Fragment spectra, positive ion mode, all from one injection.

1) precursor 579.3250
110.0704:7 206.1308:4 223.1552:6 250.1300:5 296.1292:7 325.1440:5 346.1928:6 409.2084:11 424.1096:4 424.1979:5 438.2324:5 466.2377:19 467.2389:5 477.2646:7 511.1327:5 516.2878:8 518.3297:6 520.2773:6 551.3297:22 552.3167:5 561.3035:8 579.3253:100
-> Ion C26H43N8O7+, likely [M+H]+ of C26H42N8O7; structure open. Class: Carboxylic acids and derivatives. A better scan would help confirm this. Observed at 701 s.
Fragment ions: 579.3253: C26H43N8O7+ precursor | 552.3167: C25H42N7O7+ (HCN lost) | 551.3297: C25H43N8O6+ (CO lost) | 520.2773: C25H38N5O7+ (CH5N3 lost) | 466.2377: C20H32N7O6+ (C6H11NO lost) | 438.2324: C20H32N5O6+ (C6H11N3O lost) | 110.0704: C5H8N3+

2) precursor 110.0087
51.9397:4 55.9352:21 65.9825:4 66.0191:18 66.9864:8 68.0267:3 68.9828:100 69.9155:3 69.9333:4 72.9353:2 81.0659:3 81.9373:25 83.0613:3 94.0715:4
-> Reads as inorganic or metal-containing ion. Observed at 703 s.

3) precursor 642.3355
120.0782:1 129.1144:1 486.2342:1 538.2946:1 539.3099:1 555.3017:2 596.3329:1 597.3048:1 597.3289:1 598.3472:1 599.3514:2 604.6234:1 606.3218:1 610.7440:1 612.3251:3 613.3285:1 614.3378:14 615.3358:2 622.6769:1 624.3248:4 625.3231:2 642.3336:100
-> Mass differences fit H2O to 624.3248, CO to 614.3378, CH2O to 612.3251. Observed at 715 s.

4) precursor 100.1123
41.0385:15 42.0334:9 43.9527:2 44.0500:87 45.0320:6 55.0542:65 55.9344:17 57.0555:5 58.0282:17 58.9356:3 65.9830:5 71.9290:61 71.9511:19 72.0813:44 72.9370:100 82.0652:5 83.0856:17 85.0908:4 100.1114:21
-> Ion C6H14N+, likely [M+H]+ of C6H13N; structure open. Observed at 722 s.
Possible structures for C6H13N [M+H]+ (probability): CC1CCCCN1 (0.23) | 4-Methylpiperidine, CC1CCNCC1 (0.06) | Hexamethyleneimine, C1CCCNCC1 (0.05) | Cyclohexylamine, NC1CCCCC1 (0.05) | something else (0.61)
Fragment ions: 100.1114: C6H14N+ precursor | 83.0856: C6H11+ (NH3 lost) | 72.0813: C4H10N+ (C2H4 lost) | 55.0542: C4H7+ (C2H7N lost) | 44.0500: C2H6N+ (C4H8 lost) | 42.0334: C2H4N+ (C4H10 lost) | 41.0385: C3H5+ (C3H9N lost)

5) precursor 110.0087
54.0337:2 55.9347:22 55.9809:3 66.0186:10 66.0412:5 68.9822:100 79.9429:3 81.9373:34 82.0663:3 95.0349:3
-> Reads as inorganic or metal-containing ion. Observed at 739 s.

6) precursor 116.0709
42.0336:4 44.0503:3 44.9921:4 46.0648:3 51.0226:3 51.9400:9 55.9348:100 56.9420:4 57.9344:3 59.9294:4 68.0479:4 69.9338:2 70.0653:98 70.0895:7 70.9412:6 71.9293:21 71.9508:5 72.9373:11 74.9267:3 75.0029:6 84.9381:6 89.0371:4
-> The ion is C5H10NO2+. Much of the strong signal is not assigned to this ion. Observed at 718 s.

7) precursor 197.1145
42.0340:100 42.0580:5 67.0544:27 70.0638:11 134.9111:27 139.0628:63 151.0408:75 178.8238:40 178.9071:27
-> Unknown. Observed at 704 s.

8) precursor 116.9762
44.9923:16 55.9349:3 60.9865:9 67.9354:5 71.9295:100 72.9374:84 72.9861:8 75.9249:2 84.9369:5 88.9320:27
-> Reads as inorganic or metal-containing ion. Observed at 724 s.

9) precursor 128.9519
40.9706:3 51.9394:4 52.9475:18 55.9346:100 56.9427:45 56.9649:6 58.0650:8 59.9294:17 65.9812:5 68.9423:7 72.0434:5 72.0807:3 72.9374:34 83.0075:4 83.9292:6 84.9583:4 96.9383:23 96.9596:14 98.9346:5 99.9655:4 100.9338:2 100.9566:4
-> Reads as inorganic or metal-containing ion. Observed at 705 s.

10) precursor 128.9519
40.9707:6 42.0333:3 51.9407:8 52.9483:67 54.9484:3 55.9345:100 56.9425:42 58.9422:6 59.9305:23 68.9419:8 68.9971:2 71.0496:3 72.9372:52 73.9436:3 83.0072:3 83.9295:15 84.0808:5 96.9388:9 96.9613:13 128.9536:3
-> Reads as inorganic or metal-containing ion. Observed at 753 s.

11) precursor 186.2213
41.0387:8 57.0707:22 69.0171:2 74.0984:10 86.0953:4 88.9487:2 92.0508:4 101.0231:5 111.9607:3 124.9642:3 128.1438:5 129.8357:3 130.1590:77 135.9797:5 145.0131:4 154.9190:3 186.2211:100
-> Tentative composition C12H28N+. This spectrum alone may not be enough to confirm it. Observed at 748 s.
Fragment ions: 186.2211: C12H28N+ precursor | 130.1590: C8H20N+ (C4H8 lost) | 128.1438: C8H18N+ (C4H10 lost) | 86.0953: C5H12N+ (C7H16 lost) | 57.0707: C4H9+ (C8H19N lost) | 41.0387: C3H5+ (C9H23N lost)

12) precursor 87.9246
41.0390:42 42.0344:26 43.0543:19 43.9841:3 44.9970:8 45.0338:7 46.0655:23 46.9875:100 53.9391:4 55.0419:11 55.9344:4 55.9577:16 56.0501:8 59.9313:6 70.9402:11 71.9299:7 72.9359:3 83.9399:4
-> Not annotated. Observed at 706 s.

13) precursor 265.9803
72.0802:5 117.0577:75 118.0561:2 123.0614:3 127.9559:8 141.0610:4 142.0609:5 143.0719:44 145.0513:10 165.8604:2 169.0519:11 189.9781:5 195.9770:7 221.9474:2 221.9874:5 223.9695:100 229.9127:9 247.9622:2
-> Ion C11H9BrNO2+, likely [M+H]+ of C11H8BrNO2; structure open. Observed at 743 s.
Fragment ions: 223.9695: C9H7BrNO+ (C2H2O lost) | 195.9770: C8H7BrN+ (C3H2O2 lost)

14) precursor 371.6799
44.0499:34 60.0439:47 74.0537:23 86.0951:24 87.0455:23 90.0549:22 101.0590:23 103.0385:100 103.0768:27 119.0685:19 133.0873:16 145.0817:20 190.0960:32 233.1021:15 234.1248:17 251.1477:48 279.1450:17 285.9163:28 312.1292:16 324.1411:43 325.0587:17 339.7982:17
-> Low-mass fragments fit 103.0385 C4H7O3+, 90.0549 C3H8NO2+, 86.0951 C5H12N+, 60.0439 C2H6NO+, 44.0499 C2H6N+. Observed at 720 s.

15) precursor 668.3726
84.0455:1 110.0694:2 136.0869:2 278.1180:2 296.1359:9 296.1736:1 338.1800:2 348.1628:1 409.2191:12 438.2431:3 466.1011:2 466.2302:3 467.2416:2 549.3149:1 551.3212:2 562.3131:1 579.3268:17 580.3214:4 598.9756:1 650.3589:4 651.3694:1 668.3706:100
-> Ion C29H50N9O9+, likely [M+H]+ of C29H49N9O9; structure open. A better scan would help confirm this. Observed at 699 s.
Fragment ions: 668.3706: C29H50N9O9+ precursor | 650.3589: C29H48N9O8+ (H2O lost) | 580.3214: C25H42N9O7+ (C4H8O2 lost) | 562.3131: C25H40N9O6+ (C4H10O3 lost) | 551.3212: C26H43N6O7+ (C3H7N3O2 lost) | 549.3149: C25H41N8O6+ (C4H9NO3 lost) | 136.0869: C7H10N3+ | 84.0455: C4H6NO+

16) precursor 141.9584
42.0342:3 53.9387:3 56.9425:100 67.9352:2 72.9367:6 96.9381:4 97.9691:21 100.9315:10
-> Reads as inorganic or metal-containing ion. Observed at 728 s.

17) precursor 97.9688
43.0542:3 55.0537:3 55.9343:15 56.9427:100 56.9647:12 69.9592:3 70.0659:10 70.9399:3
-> Reads as inorganic or metal-containing ion. Observed at 697 s.

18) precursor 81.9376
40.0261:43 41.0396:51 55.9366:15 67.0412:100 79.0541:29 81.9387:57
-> No confident match or formula. Observed at 708 s.

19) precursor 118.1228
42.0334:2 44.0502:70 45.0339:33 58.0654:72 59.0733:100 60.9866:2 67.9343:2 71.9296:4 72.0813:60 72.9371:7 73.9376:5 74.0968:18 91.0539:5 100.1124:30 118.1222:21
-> Likely N,N-Diethylethanolamine, CCN(CC)CCO (C6H15NO, [M+H]+). Class: Organonitrogen compounds. Observed at 749 s.
Possible structures for C6H15NO [M+H]+ (probability): N,N-Diethylethanolamine, CCN(CC)CCO (0.80) | something else (0.20)
Fragment ions: 118.1222: C6H16NO+ precursor | 100.1124: C6H14N+ (H2O lost) | 74.0968: C4H12N+ (C2H4O lost) | 72.0813: C4H10N+ (C2H6O lost) | 58.0654: C3H8N+ (C3H8O lost) | 45.0339: C2H5O+ (C4H11N lost) | 44.0502: C2H6N+ (C4H10O lost)

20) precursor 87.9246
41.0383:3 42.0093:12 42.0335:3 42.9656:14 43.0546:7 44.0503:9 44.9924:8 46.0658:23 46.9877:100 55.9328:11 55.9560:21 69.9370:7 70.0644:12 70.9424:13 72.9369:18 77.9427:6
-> Reads as inorganic or metal-containing ion. Observed at 746 s.

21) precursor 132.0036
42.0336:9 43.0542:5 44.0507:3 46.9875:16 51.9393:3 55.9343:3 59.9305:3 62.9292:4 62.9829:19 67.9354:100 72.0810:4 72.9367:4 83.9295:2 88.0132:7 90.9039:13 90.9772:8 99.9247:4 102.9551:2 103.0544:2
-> Reads as inorganic or metal-containing ion. Observed at 755 s.

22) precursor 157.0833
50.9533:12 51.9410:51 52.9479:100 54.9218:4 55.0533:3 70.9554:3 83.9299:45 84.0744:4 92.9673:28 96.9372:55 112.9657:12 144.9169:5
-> Reads as inorganic or metal-containing ion. Observed at 707 s.

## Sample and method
Source: Homo sapiens
MS platform: 6545 Q-TOF LC/MS
Study: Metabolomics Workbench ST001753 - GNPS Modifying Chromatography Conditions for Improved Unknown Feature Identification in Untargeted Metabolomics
